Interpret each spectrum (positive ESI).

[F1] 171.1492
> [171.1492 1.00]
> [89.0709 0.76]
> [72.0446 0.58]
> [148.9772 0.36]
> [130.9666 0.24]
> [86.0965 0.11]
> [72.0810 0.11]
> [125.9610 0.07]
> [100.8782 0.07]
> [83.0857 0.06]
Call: [M+H]+ of C9H18N2O; a weak lead is 3-Cyclohexyl-1,1-dimethylurea, CN(C)C(=O)NC1CCCCC1 or something close to it. Estimated probability 0.63. It comes off at 125 s.
Peak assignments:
- 72.0446 C3H6NO+
- 72.0810 C4H10N+
- 83.0857 C6H11+
- 86.0965 C5H12N+
- 89.0709 C3H9N2O+
- 171.1492 precursor
Possible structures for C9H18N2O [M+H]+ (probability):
- 3-Cyclohexyl-1,1-dimethylurea, CN(C)C(=O)NC1CCCCC1 (45%)
- something else (55%)

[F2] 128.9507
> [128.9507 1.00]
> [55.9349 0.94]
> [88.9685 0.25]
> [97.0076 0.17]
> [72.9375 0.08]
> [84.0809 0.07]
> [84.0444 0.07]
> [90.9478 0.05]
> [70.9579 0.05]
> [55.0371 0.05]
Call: Likely inorganic or metal-containing ion. Estimated probability 0.80. It comes off at 106 s.

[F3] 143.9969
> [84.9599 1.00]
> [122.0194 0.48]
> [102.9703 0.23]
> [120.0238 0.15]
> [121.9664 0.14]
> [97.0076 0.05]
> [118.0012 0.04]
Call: Likely inorganic or metal-containing ion. This scan alone may not settle the call. Estimated probability 0.77. It comes off at 80 s.

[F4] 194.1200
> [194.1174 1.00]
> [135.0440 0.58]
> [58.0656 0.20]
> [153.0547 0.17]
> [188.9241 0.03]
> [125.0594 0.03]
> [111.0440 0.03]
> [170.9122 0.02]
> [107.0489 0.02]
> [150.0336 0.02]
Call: Likely formula C11H15NO2 ([M+H]+, ion C11H16NO2+). Estimated probability 0.88. It comes off at 37 s.
Peak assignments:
- 58.0656 C3H8N+
- 107.0489 C7H7O+
- 111.0440 C6H7O2+
- 125.0594 C7H9O2+
- 135.0440 C8H7O2+
- 194.1174 precursor
Possible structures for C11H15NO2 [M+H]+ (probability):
- Butyl 4-aminobenzoate, CCCCOC(=O)c1ccc(N)cc1 (29%)
- pentyl pyridine-4-carboxylate, CCCCCOC(=O)c1ccncc1 (7%)
- something else (64%)

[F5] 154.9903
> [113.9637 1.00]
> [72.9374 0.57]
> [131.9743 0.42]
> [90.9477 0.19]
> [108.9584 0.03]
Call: Likely inorganic or metal-containing ion. Estimated probability 0.80. It comes off at 88 s.

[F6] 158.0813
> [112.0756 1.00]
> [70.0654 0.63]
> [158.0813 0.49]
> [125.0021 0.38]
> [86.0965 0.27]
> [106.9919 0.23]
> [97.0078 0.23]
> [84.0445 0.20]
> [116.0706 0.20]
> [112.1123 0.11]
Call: Likely N-acetylproline, CC(=O)N1CCCC1C(=O)O (C7H11NO3, [M+H]+). Likely class: Carboxylic acids and derivatives. Estimated probability 0.76. It comes off at 33 s.
Peak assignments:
- 70.0654 C4H8N+ pyrrolinium (proline/pyrrolidine immonium)
- 84.0445 C4H6NO+
- 86.0965 C5H12N+
- 112.0756 C6H10NO+
- 116.0706 C5H10NO2+
- 158.0813 precursor
Possible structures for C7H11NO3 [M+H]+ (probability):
- N-acetylproline, CC(=O)N1CCCC1C(=O)O (76%)
- 2-acetamidopent-4-enoic acid, C=CCC(NC(C)=O)C(=O)O (3%)
- something else (21%)

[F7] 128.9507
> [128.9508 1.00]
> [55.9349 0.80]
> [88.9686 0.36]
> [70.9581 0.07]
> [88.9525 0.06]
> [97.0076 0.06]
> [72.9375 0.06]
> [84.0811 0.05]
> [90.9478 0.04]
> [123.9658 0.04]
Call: Likely inorganic or metal-containing ion. Estimated probability 0.80. It comes off at 73 s.

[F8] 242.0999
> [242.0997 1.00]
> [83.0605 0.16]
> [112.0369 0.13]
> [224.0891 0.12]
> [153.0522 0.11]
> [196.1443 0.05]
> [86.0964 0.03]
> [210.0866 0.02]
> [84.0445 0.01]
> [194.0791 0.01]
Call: Likely pantothenic acid, CC(C)(CO)C(O)C(=O)NCCC(=O)O (C9H17NO5, [M+Na]+). Likely class: Organooxygen compounds. Estimated probability 0.88. It comes off at 32 s.
Peak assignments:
- 84.0445 C4H6NO+
- 86.0964 C5H12N+
- 112.0369 C3H7NNaO2+
- 153.0522 C6H10NaO3+
- 194.0791 C8H13NNaO3+
- 224.0891 C9H15NNaO4+
- 242.0997 precursor
Possible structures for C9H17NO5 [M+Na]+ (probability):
- pantothenic acid, CC(C)(CO)C(O)C(=O)NCCC(=O)O (88%)
- something else (12%)

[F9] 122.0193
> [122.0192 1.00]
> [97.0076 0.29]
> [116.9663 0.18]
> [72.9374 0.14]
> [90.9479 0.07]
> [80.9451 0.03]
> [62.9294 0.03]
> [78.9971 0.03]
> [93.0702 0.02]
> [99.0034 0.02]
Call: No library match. Formula: undetermined. It comes off at 130 s.

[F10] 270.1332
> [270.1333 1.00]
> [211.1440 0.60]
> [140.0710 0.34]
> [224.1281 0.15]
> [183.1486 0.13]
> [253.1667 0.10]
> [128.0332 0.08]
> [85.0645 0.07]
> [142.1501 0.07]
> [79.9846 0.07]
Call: Tentative composition C13H20NO5+. This scan alone may not settle the call. It comes off at 41 s.

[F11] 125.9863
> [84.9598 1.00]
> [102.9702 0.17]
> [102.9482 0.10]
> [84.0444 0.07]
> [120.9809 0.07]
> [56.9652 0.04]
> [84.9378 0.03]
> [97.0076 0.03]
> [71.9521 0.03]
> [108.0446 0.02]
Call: Probably not a sample metabolite as such: calcium adduct ion, CaC3H4NO2+. Estimated probability 0.65. It comes off at 37 s.

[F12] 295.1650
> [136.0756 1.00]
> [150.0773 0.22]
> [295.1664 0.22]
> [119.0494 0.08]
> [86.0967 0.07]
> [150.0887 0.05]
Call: [M+H]+ of C15H22N2O4; probably H-Tyr-Ile-OH, CCC(C)C(NC(=O)C(N)Cc1ccc(O)cc1)C(=O)O or a near isomer. Likely class: Carboxylic acids and derivatives. Estimated probability 0.78. It comes off at 117 s.
Peak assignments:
- 86.0967 C5H12N+
- 119.0494 C8H7O+
- 136.0756 C8H10NO+
- 295.1664 precursor
Possible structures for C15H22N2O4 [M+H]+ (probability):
- H-Tyr-Ile-OH, CCC(C)C(NC(=O)C(N)Cc1ccc(O)cc1)C(=O)O (10%)
- H-Tyr-Leu-OH, CC(C)CC(NC(=O)C(N)Cc1ccc(O)cc1)C(=O)O (7%)
- CCC(C)C(NC(=O)C(N)Cc1ccccc1O)C(=O)O (in silico) (5%)
- CCCCC(NC(=O)C(N)Cc1ccc(O)cc1)C(=O)O (4%)
- something else (74%)

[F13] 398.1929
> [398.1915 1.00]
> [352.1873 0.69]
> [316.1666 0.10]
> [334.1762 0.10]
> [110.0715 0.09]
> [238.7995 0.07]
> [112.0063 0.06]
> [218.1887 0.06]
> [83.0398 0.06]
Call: Tentative composition C18H28N3O7+. Estimated probability 0.64. It comes off at 134 s.
Peak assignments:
- 110.0715 C5H8N3+
- 316.1666 C17H22N3O3+
- 334.1762 C17H24N3O4+
- 352.1873 C17H26N3O5+
- 398.1915 precursor

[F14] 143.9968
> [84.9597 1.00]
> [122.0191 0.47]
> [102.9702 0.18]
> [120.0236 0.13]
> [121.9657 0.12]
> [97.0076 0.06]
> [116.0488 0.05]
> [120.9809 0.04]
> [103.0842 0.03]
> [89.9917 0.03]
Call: Likely inorganic or metal-containing ion. This scan alone may not settle the call. Estimated probability 0.78. It comes off at 118 s.

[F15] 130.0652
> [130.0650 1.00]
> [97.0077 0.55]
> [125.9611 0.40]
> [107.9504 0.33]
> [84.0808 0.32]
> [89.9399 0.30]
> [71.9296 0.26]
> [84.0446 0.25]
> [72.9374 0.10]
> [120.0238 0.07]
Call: Tentative composition C9H8N+. May be an in-source fragment. Much of the strong signal is not assigned to this ion. It comes off at 122 s.

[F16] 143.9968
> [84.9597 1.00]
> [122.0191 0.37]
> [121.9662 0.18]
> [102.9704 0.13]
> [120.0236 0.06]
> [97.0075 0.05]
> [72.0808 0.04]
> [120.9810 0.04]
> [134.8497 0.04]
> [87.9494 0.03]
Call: Likely inorganic or metal-containing ion. This scan alone may not settle the call. Estimated probability 0.78. It comes off at 50 s.

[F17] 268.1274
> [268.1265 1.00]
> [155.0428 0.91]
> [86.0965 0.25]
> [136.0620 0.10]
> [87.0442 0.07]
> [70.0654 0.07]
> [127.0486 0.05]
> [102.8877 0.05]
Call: Likely formula C10H19N3O4 ([M+Na]+, ion C10H19N3NaO4+). Likely class: Carboxylic acids and derivatives. This scan alone may not settle the call. Estimated probability 0.76. It comes off at 33 s.
Peak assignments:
- 70.0654 C4H8N+
- 86.0965 C5H12N+
- 87.0442 C4H7O2+
- 127.0486 C3H8N2NaO2+
- 155.0428 C4H8N2NaO3+
- 268.1265 precursor
Possible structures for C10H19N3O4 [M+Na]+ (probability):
- Ile-Asn, CCC(C)C(N)C(=O)NC(CC(N)=O)C(=O)O (7%)
- leucylasparagine, CC(C)CC(N)C(=O)NC(CC(N)=O)C(=O)O (4%)
- something else (89%)

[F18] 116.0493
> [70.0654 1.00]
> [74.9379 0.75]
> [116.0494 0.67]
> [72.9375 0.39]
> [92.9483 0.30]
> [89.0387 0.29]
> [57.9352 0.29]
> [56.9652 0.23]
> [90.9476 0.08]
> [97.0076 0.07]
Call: Tentative composition C8H6N+. This ion alone may not settle the call. Much of the strong signal is not assigned to this ion. It comes off at 99 s.

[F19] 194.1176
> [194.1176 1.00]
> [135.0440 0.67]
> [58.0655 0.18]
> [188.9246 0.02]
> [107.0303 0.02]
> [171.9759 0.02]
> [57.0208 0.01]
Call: [M]+ of C11H16NO2; a weak lead is (4-carboxyphenyl)methyl-trimethylazanium, C[N+](C)(C)Cc1ccc(C(=O)O)cc1 or something close to it. Estimated probability 0.50. It comes off at 67 s.
Peak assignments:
- 58.0655 C3H8N+
- 135.0440 C8H7O2+
- 194.1176 precursor
Possible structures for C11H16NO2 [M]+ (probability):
- (4-carboxyphenyl)methyl-trimethylazanium, C[N+](C)(C)Cc1ccc(C(=O)O)cc1 (29%)
- (3-carboxyphenyl)methyl-trimethylazanium, C[N+](C)(C)Cc1cccc(C(=O)O)c1 (3%)
- something else (68%)

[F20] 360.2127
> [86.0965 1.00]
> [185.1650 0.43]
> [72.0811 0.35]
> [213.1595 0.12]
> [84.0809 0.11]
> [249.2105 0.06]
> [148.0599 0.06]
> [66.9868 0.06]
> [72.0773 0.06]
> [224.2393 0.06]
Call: [M+H]+ of C16H29N3O6; a weak lead is Ile-Val-Glu, CCC(C)C(N)C(=O)NC(C(=O)NC(CCC(=O)O)C(=O)O)C(C)C or something close to it. Estimated probability 0.51. It comes off at 35 s.
Peak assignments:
- 72.0811 C4H10N+
- 84.0809 C5H10N+
- 86.0965 C5H12N+
- 148.0599 C5H10NO4+
- 185.1650 C10H21N2O+
- 213.1595 C11H21N2O2+
Possible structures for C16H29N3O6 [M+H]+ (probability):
- Leu-Val-Glu, CC(C)CC(N)C(=O)NC(C(=O)NC(CCC(=O)O)C(=O)O)C(C)C (18%)
- Ile-Val-Glu, CCC(C)C(N)C(=O)NC(C(=O)NC(CCC(=O)O)C(=O)O)C(C)C (9%)
- Val-Leu-Glu, CC(C)CC(NC(=O)C(N)C(C)C)C(=O)NC(CCC(=O)O)C(=O)O (4%)
- something else (69%)

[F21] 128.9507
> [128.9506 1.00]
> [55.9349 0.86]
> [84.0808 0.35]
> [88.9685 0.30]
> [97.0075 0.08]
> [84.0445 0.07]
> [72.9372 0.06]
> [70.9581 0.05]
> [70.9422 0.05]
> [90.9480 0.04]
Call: Likely inorganic or metal-containing ion. Estimated probability 0.80. It comes off at 43 s.

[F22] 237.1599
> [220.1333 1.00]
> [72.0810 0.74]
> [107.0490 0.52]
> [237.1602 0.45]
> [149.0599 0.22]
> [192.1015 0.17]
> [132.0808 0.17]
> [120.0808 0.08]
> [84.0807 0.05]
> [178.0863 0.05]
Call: [M+H]+ of C13H20N2O2; best candidate, uncertain: N-(4-aminobutyl)-3-(4-hydroxyphenyl)propanimidic acid, NCCCCNC(=O)CCc1ccc(O)cc1. Estimated probability 0.62. It comes off at 35 s.
Peak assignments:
- 72.0810 C4H10N+
- 84.0807 C5H10N+
- 107.0490 C7H7O+
- 120.0808 C8H10N+
- 132.0808 C9H10N+
- 149.0599 C9H9O2+
- 178.0863 C10H12NO2+
- 192.1015 C11H14NO2+
- 220.1333 C13H18NO2+
- 237.1602 precursor
Possible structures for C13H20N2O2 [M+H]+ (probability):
- N-(4-aminobutyl)-3-(4-hydroxyphenyl)propanimidic acid, NCCCCNC(=O)CCc1ccc(O)cc1 (62%)
- N-(4-aminobutyl)-3-(2-hydroxyphenyl)propanamide, NCCCCNC(=O)CCc1ccccc1O (4%)
- something else (34%)

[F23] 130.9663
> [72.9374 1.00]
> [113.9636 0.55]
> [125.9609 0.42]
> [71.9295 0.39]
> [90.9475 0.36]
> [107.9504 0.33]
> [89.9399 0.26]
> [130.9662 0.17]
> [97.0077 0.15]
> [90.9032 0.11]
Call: Likely inorganic or metal-containing ion. Estimated probability 0.80. It comes off at 103 s.

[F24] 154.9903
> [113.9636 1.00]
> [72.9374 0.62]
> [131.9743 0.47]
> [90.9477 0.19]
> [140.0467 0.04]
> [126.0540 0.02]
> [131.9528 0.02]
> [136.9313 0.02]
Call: Likely inorganic or metal-containing ion. Estimated probability 0.80. It comes off at 123 s.

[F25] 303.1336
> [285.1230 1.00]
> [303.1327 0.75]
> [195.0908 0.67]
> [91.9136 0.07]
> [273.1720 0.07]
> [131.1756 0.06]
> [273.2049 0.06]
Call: [M+H]+ of C16H18N2O4; best candidate, uncertain: Aspergillspin B, OCC(O)C(O)CC(O)c1nccc2c1[nH]c1ccccc12. Estimated probability 0.50. It comes off at 131 s.
Peak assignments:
- 195.0908 C13H11N2+
- 285.1230 C16H17N2O3+
- 303.1327 precursor
Possible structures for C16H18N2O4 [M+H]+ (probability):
- Aspergillspin B, OCC(O)C(O)CC(O)c1nccc2c1[nH]c1ccccc12 (50%)
- something else (50%)

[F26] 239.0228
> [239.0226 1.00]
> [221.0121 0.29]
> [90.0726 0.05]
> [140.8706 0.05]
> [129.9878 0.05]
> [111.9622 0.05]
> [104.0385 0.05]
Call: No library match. Candidate ion formulas, none certain: C7H13O5P2+ (59% of fragment height); C8H7N4O3S+ (46% of fragment height). Losses from the precursor: H2O to 221.0121. It comes off at 70 s.

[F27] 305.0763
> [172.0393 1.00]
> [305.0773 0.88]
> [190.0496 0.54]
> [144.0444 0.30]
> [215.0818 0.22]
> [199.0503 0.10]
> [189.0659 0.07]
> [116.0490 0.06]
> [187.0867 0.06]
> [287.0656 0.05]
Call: [M+H]+ of C14H12N2O6; a weak lead is 2-(2-oxo-1,2-dihydroquinoline-4-carboxamido)succinic acid, O=C(O)CC(NC(=O)c1cc(O)nc2ccccc12)C(=O)O or something close to it. Likely class: Carboxylic acids and derivatives. Estimated probability 0.50. It comes off at 36 s.
Peak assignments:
- 116.0490 C8H6N+
- 144.0444 C9H6NO+
- 172.0393 C10H6NO2+
- 187.0867 C11H11N2O+
- 189.0659 C10H9N2O2+
- 190.0496 C10H8NO3+
- 199.0503 C11H7N2O2+
- 215.0818 C12H11N2O2+
- 287.0656 C14H11N2O5+
- 305.0773 precursor
Possible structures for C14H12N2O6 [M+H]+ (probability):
- 2-(2-oxo-1,2-dihydroquinoline-4-carboxamido)succinic acid, O=C(O)CC(NC(=O)c1cc(O)nc2ccccc12)C(=O)O (25%)
- something else (75%)

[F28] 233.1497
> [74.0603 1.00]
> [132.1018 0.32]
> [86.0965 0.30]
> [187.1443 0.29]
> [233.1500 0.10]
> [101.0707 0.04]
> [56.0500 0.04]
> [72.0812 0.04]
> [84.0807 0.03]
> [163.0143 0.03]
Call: Likely formula C10H20N2O4 ([M+H]+, ion C10H21N2O4+). Likely class: Carboxylic acids and derivatives. Estimated probability 0.98. It comes off at 33 s.
Peak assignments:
- 56.0500 C3H6N+
- 72.0812 C4H10N+
- 74.0603 C3H8NO+
- 86.0965 C5H12N+
- 101.0707 C4H9N2O+
- 132.1018 C6H14NO2+
- 187.1443 C9H19N2O2+
- 233.1500 precursor
Possible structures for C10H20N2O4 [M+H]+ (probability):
- Threonylleucine, CC(C)CC(NC(=O)C(N)C(C)O)C(=O)O (30%)
- Thr-Ile, CCC(C)C(NC(=O)C(N)C(C)O)C(=O)O (10%)
- something else (60%)

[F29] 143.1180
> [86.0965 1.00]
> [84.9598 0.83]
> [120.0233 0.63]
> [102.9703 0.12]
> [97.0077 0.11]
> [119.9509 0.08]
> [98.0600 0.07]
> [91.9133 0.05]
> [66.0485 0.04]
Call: Likely formula C7H14N2O ([M+H]+, ion C7H15N2O+). Much of the strong signal is not assigned to this ion. It comes off at 36 s.

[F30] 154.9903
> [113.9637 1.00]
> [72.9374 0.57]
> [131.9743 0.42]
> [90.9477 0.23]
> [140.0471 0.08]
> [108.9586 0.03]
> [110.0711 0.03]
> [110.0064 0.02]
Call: Likely inorganic or metal-containing ion. Estimated probability 0.80. It comes off at 37 s.

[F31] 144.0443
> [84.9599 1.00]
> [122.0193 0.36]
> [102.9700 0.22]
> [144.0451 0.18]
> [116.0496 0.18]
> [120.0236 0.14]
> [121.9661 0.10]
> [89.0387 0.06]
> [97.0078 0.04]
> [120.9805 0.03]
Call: Tentative composition C9H6NO+. This scan alone may not settle the call. Much of the strong signal is not assigned to this ion. It comes off at 97 s.

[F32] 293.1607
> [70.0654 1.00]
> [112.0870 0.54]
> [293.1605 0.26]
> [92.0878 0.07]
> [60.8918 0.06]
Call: Likely formula C14H20N4O3 ([M+H]+, ion C14H21N4O3+). This scan alone may not settle the call. Estimated probability 0.71. It comes off at 51 s.
Peak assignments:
- 70.0654 C4H8N+
- 112.0870 C5H10N3+
- 293.1605 precursor

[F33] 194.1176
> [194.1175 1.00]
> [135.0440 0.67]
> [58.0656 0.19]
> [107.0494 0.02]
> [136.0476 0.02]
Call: [M]+ of C11H16NO2; best candidate, uncertain: (4-carboxyphenyl)methyl-trimethylazanium, C[N+](C)(C)Cc1ccc(C(=O)O)cc1. Estimated probability 0.58. It comes off at 127 s.
Peak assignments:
- 58.0656 C3H8N+
- 135.0440 C8H7O2+
- 194.1175 precursor
Possible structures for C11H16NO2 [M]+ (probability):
- (4-carboxyphenyl)methyl-trimethylazanium, C[N+](C)(C)Cc1ccc(C(=O)O)cc1 (58%)
- (3-carboxyphenyl)methyl-trimethylazanium, C[N+](C)(C)Cc1cccc(C(=O)O)c1 (6%)
- something else (36%)

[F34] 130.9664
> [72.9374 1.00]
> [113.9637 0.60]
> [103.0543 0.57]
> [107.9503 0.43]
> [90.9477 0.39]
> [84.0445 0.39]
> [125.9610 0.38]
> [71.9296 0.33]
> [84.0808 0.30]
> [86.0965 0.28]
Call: Probably not a sample metabolite as such: iron adduct ion, FeC2H5NO2+. Estimated probability 0.97. It comes off at 34 s.

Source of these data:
Species: Mus musculus
Acquired on: Q Exactive
Social defeat: SHC
Time: day 62
Strain: C57BL/6N
Setting: chronic disruption of rhythms
Material: feces
Method: C18 reverse phase, positive mode, Q Exactive
Latitude and longitude as deposited: 40.10 N, 107.25 W
Treatment: vehicle (borate-buffered saline)
Project: ONR Primary - Stool
